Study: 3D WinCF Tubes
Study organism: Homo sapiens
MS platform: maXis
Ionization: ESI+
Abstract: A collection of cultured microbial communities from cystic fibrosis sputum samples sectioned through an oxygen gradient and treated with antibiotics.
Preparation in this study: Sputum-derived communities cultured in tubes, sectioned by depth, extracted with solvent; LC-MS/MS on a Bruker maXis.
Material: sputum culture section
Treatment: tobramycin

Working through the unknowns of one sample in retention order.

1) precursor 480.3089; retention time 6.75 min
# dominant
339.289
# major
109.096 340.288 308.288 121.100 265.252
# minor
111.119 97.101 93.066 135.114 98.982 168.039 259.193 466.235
The ion is C23H47NO7P+.

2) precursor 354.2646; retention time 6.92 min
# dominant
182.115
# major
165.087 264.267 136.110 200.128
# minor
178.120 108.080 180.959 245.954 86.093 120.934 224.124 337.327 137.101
Best ion formula, uncertain: C20H36NO4+. Some main peaks are unassigned, so the spectrum may be mixed.

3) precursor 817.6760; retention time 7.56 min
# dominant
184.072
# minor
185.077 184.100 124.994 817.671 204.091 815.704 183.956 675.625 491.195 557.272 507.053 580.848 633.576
A weak lead: PC O-38:2, C46H90NO7P, [M+NH4]+. A better scan would help confirm this.

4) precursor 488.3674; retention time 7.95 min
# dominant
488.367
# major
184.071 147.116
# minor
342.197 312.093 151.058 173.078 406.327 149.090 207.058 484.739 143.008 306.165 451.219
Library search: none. Formula: undetermined. Low-mass fragments fit 149.090 C5H13N2O3+, 147.116 C11H15+.

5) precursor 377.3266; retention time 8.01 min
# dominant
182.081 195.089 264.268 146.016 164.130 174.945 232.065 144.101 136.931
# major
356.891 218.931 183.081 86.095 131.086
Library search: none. Formula: undetermined. Low-mass fragments fit 131.086 C10H11+, 86.095 C5H12N+.

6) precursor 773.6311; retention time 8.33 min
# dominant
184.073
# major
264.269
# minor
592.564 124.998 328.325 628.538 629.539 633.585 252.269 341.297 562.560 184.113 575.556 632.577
A weak lead: PC O-36:2, C44H86NO7P, [M+H]+. The selected precursor is its M+1 isotope peak.

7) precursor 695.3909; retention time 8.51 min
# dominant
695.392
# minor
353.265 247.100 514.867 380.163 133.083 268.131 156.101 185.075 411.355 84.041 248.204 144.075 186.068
Best ion formula, uncertain: C39H60KO8+. This ion alone may not settle the call.

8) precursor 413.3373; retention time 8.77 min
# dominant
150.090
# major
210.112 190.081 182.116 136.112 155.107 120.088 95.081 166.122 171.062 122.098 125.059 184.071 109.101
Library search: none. Formula: undetermined. Low-mass fragments fit 136.112 C9H14N+, 109.101 C8H13+.

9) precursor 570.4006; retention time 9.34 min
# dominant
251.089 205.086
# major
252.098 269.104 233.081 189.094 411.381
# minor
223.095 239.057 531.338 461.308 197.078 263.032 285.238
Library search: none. Formula: undetermined.

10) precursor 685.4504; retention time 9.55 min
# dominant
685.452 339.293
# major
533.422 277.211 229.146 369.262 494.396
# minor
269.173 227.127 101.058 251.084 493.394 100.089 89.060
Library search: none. Formula: undetermined. Low-mass fragments fit 89.060 C4H9O2+.

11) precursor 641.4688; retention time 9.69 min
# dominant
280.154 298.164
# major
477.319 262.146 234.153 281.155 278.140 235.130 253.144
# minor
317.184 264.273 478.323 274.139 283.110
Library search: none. Formula: undetermined.

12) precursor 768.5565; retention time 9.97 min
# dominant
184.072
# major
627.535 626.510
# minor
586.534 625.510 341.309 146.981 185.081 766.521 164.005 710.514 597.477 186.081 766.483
Best ion formula, uncertain: C43H79NO8P+. Likely class: Glycerophospholipids.
Peak assignments: m/z 185.081 C9H13O4+; m/z 627.535 C41H71O4+ (C2H8NO4P lost); m/z 710.514 C40H73NO7P+ (C3H6O lost)

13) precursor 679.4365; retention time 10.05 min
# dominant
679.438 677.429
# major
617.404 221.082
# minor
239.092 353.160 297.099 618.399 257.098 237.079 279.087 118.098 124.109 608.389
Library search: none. Formula: undetermined. Low-mass fragments fit 118.098 C4H12N3O+.

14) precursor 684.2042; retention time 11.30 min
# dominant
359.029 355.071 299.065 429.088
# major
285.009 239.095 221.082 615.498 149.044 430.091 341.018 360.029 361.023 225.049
Likely siloxane background ion. A better scan would help confirm this.

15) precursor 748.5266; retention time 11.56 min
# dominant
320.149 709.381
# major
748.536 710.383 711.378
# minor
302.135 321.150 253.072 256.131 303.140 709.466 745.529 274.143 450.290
Best ion formula, uncertain: C43H75NO7P+.

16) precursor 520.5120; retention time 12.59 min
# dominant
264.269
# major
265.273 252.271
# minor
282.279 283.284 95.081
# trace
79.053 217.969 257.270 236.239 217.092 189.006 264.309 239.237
The ion is C34H66NO2+. Likely class: Sphingolipids. A better scan would help confirm this.
Peak assignments: m/z 79.053 C6H7+; m/z 239.237 C16H31O+; m/z 264.269 C18H34N+; m/z 282.279 C18H36NO+
